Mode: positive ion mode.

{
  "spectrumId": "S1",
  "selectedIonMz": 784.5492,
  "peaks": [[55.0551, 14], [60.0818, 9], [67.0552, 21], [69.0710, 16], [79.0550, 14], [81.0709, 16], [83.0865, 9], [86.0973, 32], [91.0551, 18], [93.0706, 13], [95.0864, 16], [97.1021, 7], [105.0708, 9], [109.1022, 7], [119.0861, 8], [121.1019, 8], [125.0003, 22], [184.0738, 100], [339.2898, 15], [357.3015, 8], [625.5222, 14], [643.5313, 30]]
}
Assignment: Best ion formula, uncertain: C43H79NO9P+. (p = 0.78). RT = 4.0 min Energy setting: 40.

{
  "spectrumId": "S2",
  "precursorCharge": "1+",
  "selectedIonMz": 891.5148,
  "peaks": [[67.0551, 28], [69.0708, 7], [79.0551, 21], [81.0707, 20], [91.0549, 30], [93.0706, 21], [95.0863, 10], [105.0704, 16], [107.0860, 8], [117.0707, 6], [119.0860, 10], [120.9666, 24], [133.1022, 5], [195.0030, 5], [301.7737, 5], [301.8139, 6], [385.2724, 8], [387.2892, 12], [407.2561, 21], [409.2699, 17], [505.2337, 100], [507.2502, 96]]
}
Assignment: Best ion formula, uncertain: C50H77NaO10P+. (p = 0.74). RT = 4.0 min Energy setting: 40.

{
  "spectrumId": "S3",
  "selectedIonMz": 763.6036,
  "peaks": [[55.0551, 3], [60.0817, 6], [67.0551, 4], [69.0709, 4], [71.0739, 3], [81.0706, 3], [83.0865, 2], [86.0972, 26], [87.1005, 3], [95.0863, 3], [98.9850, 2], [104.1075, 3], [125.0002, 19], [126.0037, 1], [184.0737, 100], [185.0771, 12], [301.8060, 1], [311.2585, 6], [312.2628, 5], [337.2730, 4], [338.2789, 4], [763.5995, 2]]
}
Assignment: Probably PC 34:0, C42H84NO8P, as [M+H]+. The selected precursor is its M+1 isotope peak. (p = 0.89) The spectrum may be mixed. RT = 3.9 min Energy setting: 40.

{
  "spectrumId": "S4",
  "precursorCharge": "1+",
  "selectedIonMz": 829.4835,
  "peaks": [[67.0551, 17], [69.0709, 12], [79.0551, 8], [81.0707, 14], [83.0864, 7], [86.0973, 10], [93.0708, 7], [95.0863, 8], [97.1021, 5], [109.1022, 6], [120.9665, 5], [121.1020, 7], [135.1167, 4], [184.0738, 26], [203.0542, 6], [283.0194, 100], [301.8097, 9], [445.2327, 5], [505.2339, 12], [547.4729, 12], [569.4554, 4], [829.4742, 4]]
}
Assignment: Fragments with one fitting formula: 95.0863 C7H11+, 86.0973 C5H12N+, 81.0707 C6H9+, 69.0709 C5H9+, 67.0551 C5H7+. RT = 4.0 min Energy setting: 40.

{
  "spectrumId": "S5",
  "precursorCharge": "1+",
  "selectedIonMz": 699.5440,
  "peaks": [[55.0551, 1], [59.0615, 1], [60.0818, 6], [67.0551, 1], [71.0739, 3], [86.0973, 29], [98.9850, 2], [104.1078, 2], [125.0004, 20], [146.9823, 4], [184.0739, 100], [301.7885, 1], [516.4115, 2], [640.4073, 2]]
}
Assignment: Likely formula C39H75N2O6P ([M+H]+, ion C39H76N2O6P+). (p = 0.84). RT = 4.0 min Energy setting: 40.

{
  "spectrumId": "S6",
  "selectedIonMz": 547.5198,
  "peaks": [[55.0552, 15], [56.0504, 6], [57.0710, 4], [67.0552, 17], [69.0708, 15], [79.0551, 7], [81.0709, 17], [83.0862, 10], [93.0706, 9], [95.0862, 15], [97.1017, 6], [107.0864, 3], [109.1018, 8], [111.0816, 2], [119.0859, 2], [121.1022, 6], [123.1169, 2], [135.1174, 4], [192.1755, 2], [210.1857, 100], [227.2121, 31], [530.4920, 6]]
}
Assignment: Likely formula C35H66N2O2 ([M+H]+, ion C35H67N2O2+). (p = 0.73). RT = 4.0 min Energy setting: 40.

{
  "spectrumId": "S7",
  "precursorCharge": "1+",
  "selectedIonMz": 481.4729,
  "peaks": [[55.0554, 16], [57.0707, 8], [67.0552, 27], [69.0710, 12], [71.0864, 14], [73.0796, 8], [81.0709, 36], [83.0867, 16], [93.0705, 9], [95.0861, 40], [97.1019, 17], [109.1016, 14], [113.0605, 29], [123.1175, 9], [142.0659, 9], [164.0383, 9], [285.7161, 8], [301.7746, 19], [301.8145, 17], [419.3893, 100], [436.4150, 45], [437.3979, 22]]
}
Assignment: Fragments with one fitting formula: 113.0605 C6H9O2+, 97.1019 C7H13+, 95.0861 C7H11+, 81.0709 C6H9+, 67.0552 C5H7+. RT = 4.0 min Energy setting: 40.

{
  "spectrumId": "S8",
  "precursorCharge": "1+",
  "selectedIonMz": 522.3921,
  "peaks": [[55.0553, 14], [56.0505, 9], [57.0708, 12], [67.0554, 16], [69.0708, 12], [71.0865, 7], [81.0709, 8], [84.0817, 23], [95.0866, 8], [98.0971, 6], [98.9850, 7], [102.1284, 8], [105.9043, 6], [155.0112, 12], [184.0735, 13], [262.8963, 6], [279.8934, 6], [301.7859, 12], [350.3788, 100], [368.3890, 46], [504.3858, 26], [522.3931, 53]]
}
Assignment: The ion is C27H57NO6P+. A better scan would help confirm this. RT = 3.9 min Energy setting: 40.

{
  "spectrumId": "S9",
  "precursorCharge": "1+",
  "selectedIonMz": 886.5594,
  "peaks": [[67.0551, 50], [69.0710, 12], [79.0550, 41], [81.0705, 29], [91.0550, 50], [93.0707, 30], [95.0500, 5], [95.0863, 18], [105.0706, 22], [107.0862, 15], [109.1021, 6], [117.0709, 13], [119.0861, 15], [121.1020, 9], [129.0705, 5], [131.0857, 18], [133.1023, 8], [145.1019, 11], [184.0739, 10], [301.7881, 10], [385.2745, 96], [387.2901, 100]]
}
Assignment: The ion is C50H81NO10P+. (p = 0.99). RT = 4.0 min Energy setting: 40.

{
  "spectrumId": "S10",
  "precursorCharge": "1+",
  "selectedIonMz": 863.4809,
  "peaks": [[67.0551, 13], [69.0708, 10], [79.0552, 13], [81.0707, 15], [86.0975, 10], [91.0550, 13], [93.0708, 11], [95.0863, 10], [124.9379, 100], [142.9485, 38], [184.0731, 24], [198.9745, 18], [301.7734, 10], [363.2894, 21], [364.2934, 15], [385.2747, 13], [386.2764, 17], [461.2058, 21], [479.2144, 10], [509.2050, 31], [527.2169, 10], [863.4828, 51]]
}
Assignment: Fragments with one fitting formula: 93.0708 C7H9+, 91.0550 C7H7+, 81.0707 C6H9+, 79.0552 C6H7+, 67.0551 C5H7+. RT = 3.9 min Energy setting: 40.

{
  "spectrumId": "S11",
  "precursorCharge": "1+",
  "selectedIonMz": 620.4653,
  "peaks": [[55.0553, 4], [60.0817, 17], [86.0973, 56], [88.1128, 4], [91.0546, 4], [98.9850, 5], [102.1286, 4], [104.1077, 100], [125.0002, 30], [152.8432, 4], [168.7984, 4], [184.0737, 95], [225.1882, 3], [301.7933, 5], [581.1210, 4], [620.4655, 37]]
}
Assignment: Likely formula C33H66NO7P ([M+H]+, ion C33H67NO7P+). Class: Glycerophospholipids. (p = 0.97). RT = 3.9 min Energy setting: 40.

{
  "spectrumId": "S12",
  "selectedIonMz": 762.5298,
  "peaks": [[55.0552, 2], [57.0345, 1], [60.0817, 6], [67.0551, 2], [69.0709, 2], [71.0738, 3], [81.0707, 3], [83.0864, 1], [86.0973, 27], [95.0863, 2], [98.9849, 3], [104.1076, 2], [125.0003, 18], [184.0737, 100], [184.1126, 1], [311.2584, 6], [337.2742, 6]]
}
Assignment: Probably PS 34:1, C40H76NO10P, as [M+H]+. (p = 0.81) The spectrum may be mixed. RT = 4.0 min Energy setting: 40.

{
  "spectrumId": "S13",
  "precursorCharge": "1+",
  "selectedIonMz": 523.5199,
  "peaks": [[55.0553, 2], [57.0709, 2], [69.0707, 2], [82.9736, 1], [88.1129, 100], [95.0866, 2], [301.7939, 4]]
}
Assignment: Best ion formula, uncertain: C33H67N2O2+. (p = 0.77). RT = 4.0 min Energy setting: 40.

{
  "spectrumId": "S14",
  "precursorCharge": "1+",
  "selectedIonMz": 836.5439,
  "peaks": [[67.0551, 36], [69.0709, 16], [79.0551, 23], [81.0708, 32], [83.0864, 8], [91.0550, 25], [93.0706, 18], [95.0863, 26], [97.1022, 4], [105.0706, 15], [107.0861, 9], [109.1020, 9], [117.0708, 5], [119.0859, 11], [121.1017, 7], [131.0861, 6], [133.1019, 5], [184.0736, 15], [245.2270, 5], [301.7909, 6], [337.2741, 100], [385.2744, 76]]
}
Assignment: The ion is C46H79NO10P+. (p = 0.98). RT = 3.9 min Energy setting: 40.

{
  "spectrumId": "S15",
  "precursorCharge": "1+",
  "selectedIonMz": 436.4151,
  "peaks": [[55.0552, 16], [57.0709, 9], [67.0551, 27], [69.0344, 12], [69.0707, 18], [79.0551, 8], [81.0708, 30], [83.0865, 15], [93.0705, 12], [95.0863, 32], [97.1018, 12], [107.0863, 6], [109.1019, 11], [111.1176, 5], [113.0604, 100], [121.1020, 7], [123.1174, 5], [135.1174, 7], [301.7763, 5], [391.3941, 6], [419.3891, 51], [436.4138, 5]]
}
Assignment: Best ion formula, uncertain: C28H54NO2+. (p = 0.79). RT = 4.0 min Energy setting: 40.

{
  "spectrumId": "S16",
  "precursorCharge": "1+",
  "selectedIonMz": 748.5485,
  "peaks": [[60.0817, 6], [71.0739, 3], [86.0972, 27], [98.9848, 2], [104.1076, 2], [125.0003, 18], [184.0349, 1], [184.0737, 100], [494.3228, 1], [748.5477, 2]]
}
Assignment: Probably PC 32:1;O, C40H78NO9P, as [M+H]+. (p = 0.81). RT = 3.9 min Energy setting: 40.

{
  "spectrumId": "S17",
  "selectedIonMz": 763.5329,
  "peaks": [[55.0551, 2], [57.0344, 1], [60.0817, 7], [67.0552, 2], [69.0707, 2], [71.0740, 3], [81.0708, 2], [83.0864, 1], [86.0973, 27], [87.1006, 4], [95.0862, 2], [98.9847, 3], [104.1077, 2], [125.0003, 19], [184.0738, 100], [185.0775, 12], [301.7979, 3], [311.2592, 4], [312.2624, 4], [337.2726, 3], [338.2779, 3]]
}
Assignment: Probably PS 34:1, C40H76NO10P, as [M+H]+. The selected precursor is its M+1 isotope peak. (p = 0.75) The spectrum may be mixed. RT = 4.0 min Energy setting: 40.

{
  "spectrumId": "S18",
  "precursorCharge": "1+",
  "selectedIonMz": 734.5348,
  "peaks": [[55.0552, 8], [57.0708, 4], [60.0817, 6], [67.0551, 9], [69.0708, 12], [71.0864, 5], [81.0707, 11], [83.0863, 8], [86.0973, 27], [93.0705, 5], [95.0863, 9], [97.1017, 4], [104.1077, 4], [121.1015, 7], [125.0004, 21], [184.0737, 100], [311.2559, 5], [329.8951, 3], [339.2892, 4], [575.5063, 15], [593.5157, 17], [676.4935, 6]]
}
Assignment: Ranked ion formulas (unconfirmed): C39H77NO9P+ (89% of fragment height). Fragments with one fitting formula: 95.0863 C7H11+, 86.0973 C5H12N+, 81.0707 C6H9+, 69.0708 C5H9+, 67.0551 C5H7+. RT = 4.0 min Energy setting: 40.

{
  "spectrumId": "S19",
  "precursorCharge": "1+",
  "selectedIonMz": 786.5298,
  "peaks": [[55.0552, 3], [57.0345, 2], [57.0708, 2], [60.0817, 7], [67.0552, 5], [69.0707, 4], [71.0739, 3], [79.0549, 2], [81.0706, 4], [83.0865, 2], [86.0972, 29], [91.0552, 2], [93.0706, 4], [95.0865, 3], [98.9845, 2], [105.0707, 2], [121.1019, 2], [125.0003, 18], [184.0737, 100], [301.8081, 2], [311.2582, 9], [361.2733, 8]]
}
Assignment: Probably PC 34:4;O2, C42H76NO10P, as [M+H]+. (p = 0.77). RT = 3.9 min Energy setting: 40.

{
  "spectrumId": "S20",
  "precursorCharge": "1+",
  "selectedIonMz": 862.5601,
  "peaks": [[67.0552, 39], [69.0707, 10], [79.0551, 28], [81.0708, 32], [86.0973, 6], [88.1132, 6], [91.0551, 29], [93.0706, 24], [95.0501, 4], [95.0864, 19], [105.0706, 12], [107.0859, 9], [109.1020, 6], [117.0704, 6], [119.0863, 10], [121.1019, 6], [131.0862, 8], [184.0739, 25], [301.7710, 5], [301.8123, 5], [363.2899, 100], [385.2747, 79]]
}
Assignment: The ion is C48H81NO10P+. (p = 0.99). RT = 4.0 min Energy setting: 40.

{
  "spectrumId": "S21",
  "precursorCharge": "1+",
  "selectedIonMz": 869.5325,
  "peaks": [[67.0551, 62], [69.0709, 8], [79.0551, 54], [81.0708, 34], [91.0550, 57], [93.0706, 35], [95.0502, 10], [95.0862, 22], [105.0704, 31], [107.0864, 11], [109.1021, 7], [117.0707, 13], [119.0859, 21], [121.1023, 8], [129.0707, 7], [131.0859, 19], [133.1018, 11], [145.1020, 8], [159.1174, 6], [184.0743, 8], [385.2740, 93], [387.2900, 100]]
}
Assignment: Best ion formula, uncertain: C50H78O10P+. (p = 0.68). RT = 4.0 min Energy setting: 40.

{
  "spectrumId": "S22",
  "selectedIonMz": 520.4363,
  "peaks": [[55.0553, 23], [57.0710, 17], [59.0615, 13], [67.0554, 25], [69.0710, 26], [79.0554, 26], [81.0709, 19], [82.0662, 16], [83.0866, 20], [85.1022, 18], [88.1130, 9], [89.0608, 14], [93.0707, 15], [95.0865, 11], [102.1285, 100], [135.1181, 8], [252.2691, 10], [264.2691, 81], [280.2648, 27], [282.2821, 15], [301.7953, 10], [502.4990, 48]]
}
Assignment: Best ion formula, uncertain: C32H58NO4+. This spectrum alone may not be enough to confirm it. (p = 0.63) The spectrum may be mixed. RT = 4.0 min Energy setting: 40.

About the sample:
Sample origin: Homo sapiens; Rickettsia parkeri
Mass spectrometer: Thermo Q Exactive HF hybrid Orbitrap
This injection: time: 4 days; treatment: Rickettsia parkeri infection; strain: A549; material: A549 cells
Dataset: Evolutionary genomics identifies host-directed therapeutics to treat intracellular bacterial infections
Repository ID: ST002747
